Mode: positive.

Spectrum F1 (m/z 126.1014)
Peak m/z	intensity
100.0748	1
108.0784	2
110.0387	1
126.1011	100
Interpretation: Ion formula C6H12N3+; adduct and structure open. A better scan would help confirm this. RT 3.1 min. Energy setting: 8.

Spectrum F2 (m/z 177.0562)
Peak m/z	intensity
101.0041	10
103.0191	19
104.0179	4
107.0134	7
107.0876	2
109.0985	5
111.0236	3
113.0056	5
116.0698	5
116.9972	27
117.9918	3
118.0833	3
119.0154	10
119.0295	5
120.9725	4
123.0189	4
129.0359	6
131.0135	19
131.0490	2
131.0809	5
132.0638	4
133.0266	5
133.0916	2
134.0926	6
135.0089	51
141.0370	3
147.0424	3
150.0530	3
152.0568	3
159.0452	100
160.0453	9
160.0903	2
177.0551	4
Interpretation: Reads as aluminium adduct ion (AlC5H12NO4+). Estimated probability 0.73. RT 3.3 min. Energy setting: 11.7.

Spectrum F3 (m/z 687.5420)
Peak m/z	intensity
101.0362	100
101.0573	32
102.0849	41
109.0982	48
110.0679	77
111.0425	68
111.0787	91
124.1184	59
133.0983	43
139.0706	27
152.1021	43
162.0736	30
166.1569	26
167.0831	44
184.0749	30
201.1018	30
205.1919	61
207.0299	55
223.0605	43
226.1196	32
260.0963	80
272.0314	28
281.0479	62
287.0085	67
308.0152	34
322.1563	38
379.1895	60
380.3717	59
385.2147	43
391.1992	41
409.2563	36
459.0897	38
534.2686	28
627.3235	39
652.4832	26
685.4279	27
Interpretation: Tentative composition C45H76KO2+. This ion alone may not settle the call. Some main peaks are unassigned, so the spectrum may be mixed. RT 3.3 min. Energy setting: 53.

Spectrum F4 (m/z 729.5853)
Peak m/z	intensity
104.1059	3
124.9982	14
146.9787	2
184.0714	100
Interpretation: Likely formula C41H81N2O6P ([M+H]+, ion C41H82N2O6P+). Likely class: Sphingolipids. Estimated probability 0.99. RT 3.4 min. Energy setting: 55.9.
Assigned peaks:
- 184.0714: C5H15NO4P+
- 124.9982: C2H6O4P+

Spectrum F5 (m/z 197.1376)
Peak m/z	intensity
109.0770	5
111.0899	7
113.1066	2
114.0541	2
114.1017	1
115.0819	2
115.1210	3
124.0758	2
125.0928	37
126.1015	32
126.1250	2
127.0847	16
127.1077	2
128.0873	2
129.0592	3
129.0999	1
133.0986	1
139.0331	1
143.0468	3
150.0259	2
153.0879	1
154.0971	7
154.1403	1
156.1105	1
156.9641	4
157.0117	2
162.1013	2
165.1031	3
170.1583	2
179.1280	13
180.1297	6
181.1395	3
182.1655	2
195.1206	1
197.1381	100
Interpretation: Low-mass fragments fit 126.1015 C6H12N3+. RT 3.5 min. Energy setting: 13.

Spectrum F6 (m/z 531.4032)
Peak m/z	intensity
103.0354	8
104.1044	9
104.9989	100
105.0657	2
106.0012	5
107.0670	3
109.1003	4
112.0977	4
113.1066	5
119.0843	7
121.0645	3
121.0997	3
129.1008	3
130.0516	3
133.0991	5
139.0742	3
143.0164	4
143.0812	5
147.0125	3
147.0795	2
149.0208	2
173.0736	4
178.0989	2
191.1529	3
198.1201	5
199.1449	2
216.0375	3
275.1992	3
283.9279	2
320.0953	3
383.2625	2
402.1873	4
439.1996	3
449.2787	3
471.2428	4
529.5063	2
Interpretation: Tentative composition C30H59O5S+. This spectrum alone may not be enough to confirm it. Estimated probability 0.57. RT 3.5 min. Energy setting: 40.
Assigned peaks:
- 133.0991: C10H13+
- 119.0843: C9H11+
- 104.9989: C3H5O2S+
Possible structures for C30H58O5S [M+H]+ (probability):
- Didodecyl 3,3'-sulphinylbispropionate, CCCCCCCCCCCCOC(=O)CC[S+]([O-])CCC(=O)OCCCCCCCCCCCC: 0.07
- CCCCCCCCCCCCOC(=O)CCSCC(O)C(=O)OCCCCCCCCCCCC: 0.06
- CCCCCCCCCCCCOC(=O)CCSCCC(=O)OCCCCCCCCCCCCO (in silico): 0.03
- something else: 0.84

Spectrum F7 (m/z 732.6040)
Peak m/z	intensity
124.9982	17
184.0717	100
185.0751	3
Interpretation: Ion formula C41H84N2O6P+; adduct and structure open. Likely class: Sphingolipids. The selected precursor is its M+1 isotope peak. Estimated probability 0.98. RT 3.7 min. Energy setting: 56.

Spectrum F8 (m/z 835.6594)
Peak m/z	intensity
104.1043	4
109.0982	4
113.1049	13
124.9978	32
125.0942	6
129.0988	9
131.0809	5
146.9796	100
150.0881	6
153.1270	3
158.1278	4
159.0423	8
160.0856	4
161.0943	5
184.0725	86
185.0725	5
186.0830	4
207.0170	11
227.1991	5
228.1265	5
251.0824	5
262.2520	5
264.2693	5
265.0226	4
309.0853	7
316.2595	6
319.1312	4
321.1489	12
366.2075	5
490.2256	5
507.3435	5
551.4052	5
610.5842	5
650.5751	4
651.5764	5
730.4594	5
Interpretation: Likely the lipid SM 42:2;O2 (C47H93N2O6P, [M+Na]+). This ion alone may not settle the call. Estimated probability 0.75. RT 4.2 min. Energy setting: 64.
Assigned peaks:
- 316.2595: C21H34NO+
- 161.0943: C11H13O+
- 159.0423: C10H7O2+
- 150.0881: C7H13NNaO+
- 146.9796: C2H5NaO4P+
- 125.0942: C8H13O+

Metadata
Organism or sample type: Homo sapiens
Acquired on: Agilent 6550 QTOF
Material: follicular fluid
Clinical group: unexplained infertility
Method: HILIC positive mode
This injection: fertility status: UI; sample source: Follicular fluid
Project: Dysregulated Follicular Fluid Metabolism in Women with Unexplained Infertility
